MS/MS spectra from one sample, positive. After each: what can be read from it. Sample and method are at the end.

Scan(title="F1", z="1+", pepmass=185.1283, MZ=[185.128,143.118,127.095,126.091,125.107,125.023,100.076,98.060], abundance=[157,128,34,1000,254,44,70,78], assignment=["C9H17N2O2+ (precursor)","C7H15N2O+","","C7H12NO+ (piece *CCCN1CCCC1=O)","C7H13N2+","","C5H10NO+","C5H8NO+"])
Assignment: [M+H]+ of C9H16N2O2, probably N-[3-(2-oxopyrrolidin-1-yl)propyl]acetamide, CC(=O)NCCCN1CCCC1=O. Class: Pyrrolidines. (p = 0.76). Eluted at 36 s.
Possible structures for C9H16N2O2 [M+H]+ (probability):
  N-[3-(2-oxopyrrolidin-1-yl)propyl]acetamide, CC(=O)NCCCN1CCCC1=O (0.76)
  other (0.24)

Scan(title="F2", z="1+", pepmass=170.0447, MZ=[152.034,151.086,126.102,124.087,124.039,109.076,97.076,96.068,95.013,94.029], abundance=[34,32,45,178,391,128,31,80,1000,150], assignment=["","","","","C6H6NO2+","","","","C5H3O2+","C5H4NO+"])
Assignment: Tentatively N-(2-furoyl)glycine, O=C(O)CNC(=O)c1ccco1 (C7H7NO4, [M+H]+). This scan alone may not settle the call. (p = 0.55). Eluted at 36 s.
Possible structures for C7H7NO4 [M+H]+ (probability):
  N-(2-furoyl)glycine, O=C(O)CNC(=O)c1ccco1 (0.55)
  other (0.45)

Scan(title="F3", z="1+", pepmass=334.1114, MZ=[334.112,243.134,203.070,202.070,173.081,155.070,137.060,114.066,113.059,109.065,104.053,86.096,85.028,60.081], abundance=[288,36,54,1000,36,38,216,81,38,38,41,58,320,80], assignment=["C12H17N5NaO5+ (precursor)","","","C7H9N5NaO+","","","C8H9O2+","C4H8N3O+","","","","C5H12N+","C4H5O2+","C3H10N+"])
Assignment: C12H17N5NaO5+; most likely C12H17N5O5 as [M+Na]+. No structure assigned. (p = 0.75). Eluted at 36 s.
Possible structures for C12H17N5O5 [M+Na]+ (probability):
  N2,N2-Dimethylguanosine, CN(C)c1nc2c(ncn2C2OC(CO)C(O)C2O)c(=O)[nH]1 (0.23)
  other (0.77)

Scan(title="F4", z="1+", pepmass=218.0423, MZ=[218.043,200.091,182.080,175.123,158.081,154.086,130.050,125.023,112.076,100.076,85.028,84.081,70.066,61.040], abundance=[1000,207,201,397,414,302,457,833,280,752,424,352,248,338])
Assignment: Fragments with one fitting formula: 130.050 C5H8NO3+, 125.023 C6H5O3+, 85.028 C4H5O2+. Eluted at 37 s.

Scan(title="F5", z="1+", pepmass=191.1210, MZ=[191.120,173.081,149.022,146.096,146.060,137.060,133.065,128.107,109.065,103.058,101.023,62.060,61.040,61.011], abundance=[265,37,53,56,74,102,175,87,40,1000,36,38,53,65], assignment=["C8H19N2OS+ (precursor)","","","","","","","C7H14NO+","","C5H11S+","","","","C2H5S+"])
Assignment: Best ion formula, uncertain: C8H19N2OS+. (p = 0.56). Eluted at 38 s.

Scan(title="F6", z="1+", pepmass=334.1855, MZ=[334.185,243.134,203.066,202.070,175.071,173.081,155.070,137.060,132.102,114.066,109.065,86.096,85.028,60.081], abundance=[667,69,71,1000,85,70,68,381,65,114,70,123,587,147], assignment=["C15H28NO7+ (precursor)","","","","","C8H13O4+","C8H11O3+","C8H9O2+","C6H14NO2+","","C7H9O+","C5H12N+","C4H5O2+","C3H10N+"])
Assignment: Ion formula C15H28NO7+; adduct and structure open. (p = 0.99). Eluted at 38 s.

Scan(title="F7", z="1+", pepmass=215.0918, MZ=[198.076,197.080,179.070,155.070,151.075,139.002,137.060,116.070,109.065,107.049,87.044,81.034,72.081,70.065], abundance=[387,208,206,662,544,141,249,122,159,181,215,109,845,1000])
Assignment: Losses from the precursor: 2 H2O to 179.070, C2H4O2 to 155.070, CH2O2 + H2O to 151.075. Fragments with one fitting formula: 155.070 C8H11O3+, 109.065 C7H9O+, 107.049 C7H7O+, 87.044 C4H7O2+, 81.034 C5H5O+, 72.081 C4H10N+, 70.065 C4H8N+. Eluted at 38 s.

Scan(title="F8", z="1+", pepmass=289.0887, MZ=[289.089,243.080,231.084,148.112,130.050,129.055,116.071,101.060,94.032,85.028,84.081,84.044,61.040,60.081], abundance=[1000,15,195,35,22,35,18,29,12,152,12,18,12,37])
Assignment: Fragments with one fitting formula: 130.050 C5H8NO3+, 129.055 C6H9O3+, 116.071 C5H10NO2+, 101.060 C5H9O2+, 85.028 C4H5O2+, 84.081 C5H10N+, 84.044 C4H6NO+, 60.081 C3H10N+. Eluted at 39 s.

Scan(title="F9", z="1+", pepmass=284.0613, MZ=[242.051,238.056,225.025,196.046,162.022,153.004,130.050,121.032,116.053,103.039,88.039,84.044,74.006,73.011], abundance=[514,320,391,1000,144,453,177,105,75,192,85,107,233,83], assignment=["C7H16NO4S2+","C8H16NO3S2+","C7H13O4S2+","C6H14NO2S2+","C5H8NO3S+","C4H9O2S2+","C5H8NO3+","C4H9O2S+","C5H10NS+","C4H7O3+","C3H6NO2+","C4H6NO+","C2H4NS+","C3H5S+"])
Assignment: Best ion formula, uncertain: C9H18NO5S2+. (p = 0.69). Eluted at 39 s.

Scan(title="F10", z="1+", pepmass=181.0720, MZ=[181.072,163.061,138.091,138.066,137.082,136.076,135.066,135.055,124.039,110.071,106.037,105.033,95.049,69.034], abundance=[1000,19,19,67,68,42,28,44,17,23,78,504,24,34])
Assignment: Ion formula C7H9N4O2+; adduct and structure open. Eluted at 39 s.

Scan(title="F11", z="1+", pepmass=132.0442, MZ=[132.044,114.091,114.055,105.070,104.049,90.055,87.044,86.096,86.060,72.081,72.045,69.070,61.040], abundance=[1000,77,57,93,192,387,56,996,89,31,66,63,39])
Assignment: Ion formula C8H6NO+; adduct and structure open. Another ion of the same compound would help confirm this. Eluted at 40 s.

Scan(title="F12", z="1+", pepmass=875.3602, MZ=[422.213,274.092,219.134,204.087,186.076,173.128,168.065,144.065,138.055,132.102,126.055,121.028,84.044,60.045], abundance=[73,187,576,1000,389,100,80,229,219,136,972,73,198,143], assignment=["","C11H16NO7+","C9H19N2O4+","C8H14NO5+","C8H12NO4+","C8H17N2O2+","C8H10NO3+","C6H10NO3+","C7H8NO2+","C6H14NO2+","C6H8NO2+","C7H5O2+","C4H6NO+","C2H6NO+"])
Assignment: Best ion formula, uncertain: C34H59N4O22+. (p = 0.68). Eluted at 40 s.

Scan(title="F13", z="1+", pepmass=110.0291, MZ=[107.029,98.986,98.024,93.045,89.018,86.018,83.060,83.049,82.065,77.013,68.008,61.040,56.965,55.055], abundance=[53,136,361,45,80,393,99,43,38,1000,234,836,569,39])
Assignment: No confident match or formula. Eluted at 40 s.

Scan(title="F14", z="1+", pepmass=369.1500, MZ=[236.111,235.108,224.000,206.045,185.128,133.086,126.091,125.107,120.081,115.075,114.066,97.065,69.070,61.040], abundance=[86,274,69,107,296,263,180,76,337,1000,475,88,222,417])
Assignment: Fragments with one fitting formula: 133.086 C6H13O3+, 126.091 C7H12NO+, 125.107 C7H13N2+, 120.081 C8H10N+, 115.075 C6H11O2+, 114.066 C4H8N3O+, 97.065 C6H9O+, 69.070 C5H9+. Eluted at 40 s.

Scan(title="F15", z="1+", pepmass=240.1229, MZ=[240.122,224.089,223.095,194.117,194.081,165.055,159.080,147.044,133.086,126.022,123.044,99.044,98.060,89.060], abundance=[448,326,878,831,287,853,302,254,224,312,1000,418,239,551], assignment=["C12H18NO4+ (precursor)","","","C11H16NO2+","C10H12NO3+","C9H9O3+","C11H11O+","C9H7O2+","C6H13O3+","","C7H7O2+","C5H7O2+","C5H8NO+","C4H9O2+"])
Assignment: C12H18NO4+; most likely C12H17NO4 as [M+H]+. No structure assigned. Class: Carboxylic acids and derivatives. (p = 0.83). Eluted at 41 s.

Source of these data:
Species: Homo sapiens
Mass spectrometer: Q Exactive
Preparation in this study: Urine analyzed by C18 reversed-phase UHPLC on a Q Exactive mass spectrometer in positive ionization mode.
Clinical group: healthy
Material: urine
Method: C18 RP-UHPLC positive mode, Q Exactive
Study: SEED Grants - - Urine
